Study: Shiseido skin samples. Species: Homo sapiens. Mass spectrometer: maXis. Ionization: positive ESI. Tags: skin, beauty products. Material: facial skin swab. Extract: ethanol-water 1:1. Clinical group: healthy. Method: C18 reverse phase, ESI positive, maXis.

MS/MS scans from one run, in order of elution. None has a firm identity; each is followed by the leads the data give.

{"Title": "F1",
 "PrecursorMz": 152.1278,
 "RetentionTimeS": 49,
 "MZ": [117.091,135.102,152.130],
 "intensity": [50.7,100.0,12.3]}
C6H18NO3+; most likely C6H14O3 as [M+NH4]+. No structure assigned. Estimated probability 0.81.
Peak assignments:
117.091 = C6H13O2+ (loss of H2O + NH3)
135.102 = C6H15O3+ (loss of NH3)
152.130 = C6H18NO3+ precursor
Possible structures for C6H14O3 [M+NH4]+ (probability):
1,1'-oxydi-2-propanol, CC(O)COCC(C)O (17%)
poly(propylene glycol) macromolecule, CC(O)COC(C)CO (12%)
3-(3-hydroxypropoxy)propan-1-ol, OCCCOCCCO (7%)
not listed (64%)

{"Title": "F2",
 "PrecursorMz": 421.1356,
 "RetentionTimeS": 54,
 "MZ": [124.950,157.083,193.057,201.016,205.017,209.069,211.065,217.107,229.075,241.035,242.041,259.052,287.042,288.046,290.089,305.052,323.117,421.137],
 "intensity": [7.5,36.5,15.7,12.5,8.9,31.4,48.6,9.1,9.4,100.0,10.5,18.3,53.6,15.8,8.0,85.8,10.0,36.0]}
Candidate ion formulas, none certain: C18H21N4O8+, score 0.12.

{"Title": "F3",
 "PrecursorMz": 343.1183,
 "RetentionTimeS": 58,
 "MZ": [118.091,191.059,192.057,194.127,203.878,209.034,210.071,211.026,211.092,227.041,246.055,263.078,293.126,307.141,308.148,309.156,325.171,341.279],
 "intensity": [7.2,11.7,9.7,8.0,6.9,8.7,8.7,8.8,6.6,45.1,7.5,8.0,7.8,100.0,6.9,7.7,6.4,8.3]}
Tentative composition C15H16ClN8+. Estimated probability 0.59.
Peak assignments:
209.034 = C7H6ClN6+
246.055 = C11H9ClN5+ (loss of C4H7N3)
263.078 = C11H12ClN6+ (loss of C4H4N2)
293.126 = C14H13N8+ (loss of CH3Cl)
307.141 = C15H15N8+ (loss of HCl)

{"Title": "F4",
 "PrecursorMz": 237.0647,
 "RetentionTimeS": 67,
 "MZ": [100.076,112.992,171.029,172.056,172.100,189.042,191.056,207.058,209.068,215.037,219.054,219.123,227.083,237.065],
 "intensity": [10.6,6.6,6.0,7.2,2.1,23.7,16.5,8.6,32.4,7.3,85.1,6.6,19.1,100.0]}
Tentative composition C14H9N2O2+. A better scan would help confirm this.

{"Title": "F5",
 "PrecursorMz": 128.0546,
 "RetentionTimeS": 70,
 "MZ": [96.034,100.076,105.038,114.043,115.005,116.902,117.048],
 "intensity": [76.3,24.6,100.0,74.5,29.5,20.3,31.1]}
Tentative composition C6H10NS+. A better scan would help confirm this. Much of the strong signal is not assigned to this ion.

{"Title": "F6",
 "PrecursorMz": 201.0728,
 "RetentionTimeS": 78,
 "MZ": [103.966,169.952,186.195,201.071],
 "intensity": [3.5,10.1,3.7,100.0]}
Reads as inorganic or metal-containing ion. A better scan would help confirm this. Estimated probability 0.74.

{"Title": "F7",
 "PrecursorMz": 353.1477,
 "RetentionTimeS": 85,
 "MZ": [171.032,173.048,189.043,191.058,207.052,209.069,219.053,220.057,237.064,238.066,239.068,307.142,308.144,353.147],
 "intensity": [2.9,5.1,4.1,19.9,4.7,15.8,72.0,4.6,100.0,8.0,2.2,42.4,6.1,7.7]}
Tentative composition C20H21N2O4+. Estimated probability 0.71.
Peak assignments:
237.064 = C14H9N2O2+
307.142 = C19H19N2O2+ (loss of CH2O2)
353.147 = C20H21N2O4+ precursor

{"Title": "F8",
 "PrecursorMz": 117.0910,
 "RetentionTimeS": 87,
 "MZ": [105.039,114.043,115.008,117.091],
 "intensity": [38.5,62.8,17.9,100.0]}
Tentative composition C6H13O2+.

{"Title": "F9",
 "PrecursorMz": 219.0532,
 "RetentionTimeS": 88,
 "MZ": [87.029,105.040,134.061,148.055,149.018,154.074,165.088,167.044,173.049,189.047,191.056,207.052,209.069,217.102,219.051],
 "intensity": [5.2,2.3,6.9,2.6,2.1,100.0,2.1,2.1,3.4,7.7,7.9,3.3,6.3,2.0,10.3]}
Tentative composition C14H7N2O+. May be an in-source fragment. Much of the strong signal is not assigned to this ion.

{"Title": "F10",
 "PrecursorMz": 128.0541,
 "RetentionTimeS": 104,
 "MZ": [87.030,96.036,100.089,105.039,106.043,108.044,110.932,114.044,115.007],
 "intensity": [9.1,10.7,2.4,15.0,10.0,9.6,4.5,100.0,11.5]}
Tentative composition C6H10NS+. A better scan would help confirm this. Much of the strong signal is not assigned to this ion.

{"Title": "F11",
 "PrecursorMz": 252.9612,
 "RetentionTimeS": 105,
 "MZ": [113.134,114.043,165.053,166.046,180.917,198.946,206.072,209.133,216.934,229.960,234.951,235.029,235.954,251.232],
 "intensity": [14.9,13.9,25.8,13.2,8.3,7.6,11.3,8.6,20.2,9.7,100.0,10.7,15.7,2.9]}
Reads as inorganic or metal-containing ion. A better scan would help confirm this. Estimated probability 0.77.

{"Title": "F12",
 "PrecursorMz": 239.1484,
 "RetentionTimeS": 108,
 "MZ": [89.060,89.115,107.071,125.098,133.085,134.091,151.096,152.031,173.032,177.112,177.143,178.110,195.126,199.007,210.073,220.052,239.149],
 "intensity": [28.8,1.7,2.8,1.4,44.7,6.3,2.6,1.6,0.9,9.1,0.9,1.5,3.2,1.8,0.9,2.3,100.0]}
Likely pentaethylene glycol, OCCOCCOCCOCCOCCO (C10H22O6, [M+H]+). Estimated probability 0.87.
Peak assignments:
89.060 = C4H9O2+
107.071 = C4H11O3+
133.085 = C6H13O3+
151.096 = C6H15O4+ (loss of C4H8O2)
177.112 = C8H17O4+ (loss of C2H6O2)
239.149 = C10H23O6+ precursor
Possible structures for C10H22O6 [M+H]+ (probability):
pentaethylene glycol, OCCOCCOCCOCCOCCO (87%)
not listed (13%)

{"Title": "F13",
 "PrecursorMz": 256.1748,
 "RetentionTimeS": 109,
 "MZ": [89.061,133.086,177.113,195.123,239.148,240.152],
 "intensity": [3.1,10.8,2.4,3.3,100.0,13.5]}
Likely pentaethylene glycol, OCCOCCOCCOCCOCCO (C10H22O6, [M+NH4]+). Estimated probability 0.88.
Peak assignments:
133.086 = C6H13O3+
239.148 = C10H23O6+ (loss of NH3)
Possible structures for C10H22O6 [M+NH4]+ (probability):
pentaethylene glycol, OCCOCCOCCOCCOCCO (88%)
not listed (12%)

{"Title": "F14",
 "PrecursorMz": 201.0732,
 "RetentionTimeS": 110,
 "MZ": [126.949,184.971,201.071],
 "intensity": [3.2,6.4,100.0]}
Reads as inorganic or metal-containing ion. A better scan would help confirm this. Estimated probability 0.78.

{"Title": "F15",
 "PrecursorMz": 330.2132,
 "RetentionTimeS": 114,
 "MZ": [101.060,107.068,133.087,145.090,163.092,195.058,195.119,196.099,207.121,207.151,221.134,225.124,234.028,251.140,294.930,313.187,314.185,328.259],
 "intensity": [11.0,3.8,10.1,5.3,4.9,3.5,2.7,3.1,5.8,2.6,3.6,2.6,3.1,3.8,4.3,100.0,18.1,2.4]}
Tentative composition C13H32NO8+. This ion alone may not settle the call. Estimated probability 0.81.
Peak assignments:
101.060 = C5H9O2+
133.087 = C6H13O3+
313.187 = C13H29O8+ (loss of NH3)
314.185 = C12H28NO8+ (loss of CH4)

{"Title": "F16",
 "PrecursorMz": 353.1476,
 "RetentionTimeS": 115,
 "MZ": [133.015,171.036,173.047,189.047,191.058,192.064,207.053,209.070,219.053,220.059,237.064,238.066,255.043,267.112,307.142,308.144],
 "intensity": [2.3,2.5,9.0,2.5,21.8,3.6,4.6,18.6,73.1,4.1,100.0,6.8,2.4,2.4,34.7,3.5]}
Tentative composition C20H21N2O4+. Estimated probability 0.71.
Peak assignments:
209.070 = C13H9N2O+
237.064 = C14H9N2O2+
307.142 = C19H19N2O2+ (loss of CH2O2)

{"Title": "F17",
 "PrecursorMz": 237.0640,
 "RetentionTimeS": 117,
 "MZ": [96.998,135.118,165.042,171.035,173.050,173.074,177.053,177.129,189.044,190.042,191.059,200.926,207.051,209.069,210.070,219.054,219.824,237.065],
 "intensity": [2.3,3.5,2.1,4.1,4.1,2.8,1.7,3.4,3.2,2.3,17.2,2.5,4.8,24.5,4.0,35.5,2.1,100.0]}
Tentative composition C14H9N2O2+. A better scan would help confirm this. Estimated probability 0.88.
Peak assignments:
191.059 = C13H7N2+ (loss of CH2O2)
209.069 = C13H9N2O+ (loss of CO)
237.065 = C14H9N2O2+ precursor

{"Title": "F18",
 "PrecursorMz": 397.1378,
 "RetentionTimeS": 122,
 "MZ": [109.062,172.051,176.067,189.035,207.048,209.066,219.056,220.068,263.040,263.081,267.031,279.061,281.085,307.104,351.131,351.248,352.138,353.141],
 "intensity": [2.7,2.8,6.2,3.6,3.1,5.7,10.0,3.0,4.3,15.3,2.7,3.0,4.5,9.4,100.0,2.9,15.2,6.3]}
Losses from the precursor: CH2O2 to 351.131. Candidate ion formulas, none certain: C13H25N4O8S+, score 0.10.

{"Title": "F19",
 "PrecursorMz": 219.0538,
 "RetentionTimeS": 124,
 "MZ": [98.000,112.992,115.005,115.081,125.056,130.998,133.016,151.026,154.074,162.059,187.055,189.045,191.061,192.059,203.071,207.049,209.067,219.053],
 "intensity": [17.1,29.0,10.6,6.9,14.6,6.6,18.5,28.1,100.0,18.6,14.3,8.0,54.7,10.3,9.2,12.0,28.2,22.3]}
Probably not a sample metabolite as such: calcium adduct ion, CaC7H15O5+. A better scan would help confirm this. Estimated probability 0.90.

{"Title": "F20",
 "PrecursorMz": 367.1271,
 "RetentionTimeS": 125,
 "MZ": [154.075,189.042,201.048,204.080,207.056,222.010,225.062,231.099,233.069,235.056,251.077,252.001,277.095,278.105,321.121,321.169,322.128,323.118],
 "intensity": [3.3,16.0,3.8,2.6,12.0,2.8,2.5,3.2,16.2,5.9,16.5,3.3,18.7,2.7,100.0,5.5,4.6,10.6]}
Losses from the precursor: CH2O2 to 321.121. Candidate ion formulas, none certain: C18H18F3N2O3+, score 0.19.

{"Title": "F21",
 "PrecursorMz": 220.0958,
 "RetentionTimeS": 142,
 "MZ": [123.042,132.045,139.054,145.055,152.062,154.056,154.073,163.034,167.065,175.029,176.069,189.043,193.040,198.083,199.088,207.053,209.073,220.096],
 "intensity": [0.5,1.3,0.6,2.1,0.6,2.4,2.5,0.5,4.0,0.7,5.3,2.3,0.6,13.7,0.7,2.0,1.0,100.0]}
Tentative composition C12H14NO3+. A better scan would help confirm this.

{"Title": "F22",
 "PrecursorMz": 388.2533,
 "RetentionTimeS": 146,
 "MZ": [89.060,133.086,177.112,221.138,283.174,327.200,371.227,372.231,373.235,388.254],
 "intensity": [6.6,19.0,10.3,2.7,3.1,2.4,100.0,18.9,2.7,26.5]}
Likely Octaethylene glycol, OCCOCCOCCOCCOCCOCCOCCOCCO (C16H34O9, [M+NH4]+). Estimated probability 0.89.
Peak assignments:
89.060 = C4H9O2+
133.086 = C6H13O3+
177.112 = C8H17O4+
371.227 = C16H35O9+ (loss of NH3)
388.254 = C16H38NO9+ precursor
Possible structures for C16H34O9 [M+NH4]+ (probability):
Octaethylene glycol, OCCOCCOCCOCCOCCOCCOCCOCCO (89%)
not listed (11%)

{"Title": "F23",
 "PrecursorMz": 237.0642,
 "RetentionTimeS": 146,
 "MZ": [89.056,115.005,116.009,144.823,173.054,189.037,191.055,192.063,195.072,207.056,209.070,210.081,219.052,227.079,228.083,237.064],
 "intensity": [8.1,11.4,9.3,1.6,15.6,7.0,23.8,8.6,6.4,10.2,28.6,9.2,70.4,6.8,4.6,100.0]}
Tentative composition C14H9N2O2+. A better scan would help confirm this.

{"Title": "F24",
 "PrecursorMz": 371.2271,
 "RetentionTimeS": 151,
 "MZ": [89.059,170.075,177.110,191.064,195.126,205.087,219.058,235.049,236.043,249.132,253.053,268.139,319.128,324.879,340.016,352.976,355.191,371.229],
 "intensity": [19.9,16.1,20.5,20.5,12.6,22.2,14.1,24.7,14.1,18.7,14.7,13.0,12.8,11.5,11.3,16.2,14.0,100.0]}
Tentative composition C16H35O9+. A better scan would help confirm this. Much of the strong signal is not assigned to this ion.

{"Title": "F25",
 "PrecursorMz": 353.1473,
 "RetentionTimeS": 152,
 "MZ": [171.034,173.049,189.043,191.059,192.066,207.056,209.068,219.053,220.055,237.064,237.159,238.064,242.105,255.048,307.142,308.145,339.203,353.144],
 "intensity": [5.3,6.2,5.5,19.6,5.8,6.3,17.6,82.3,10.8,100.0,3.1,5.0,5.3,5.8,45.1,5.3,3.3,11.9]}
Tentative composition C20H21N2O4+. Estimated probability 0.71.
Peak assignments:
192.066 = C10H10NO3+
207.056 = C13H7N2O+
237.064 = C14H9N2O2+
307.142 = C19H19N2O2+ (loss of CH2O2)
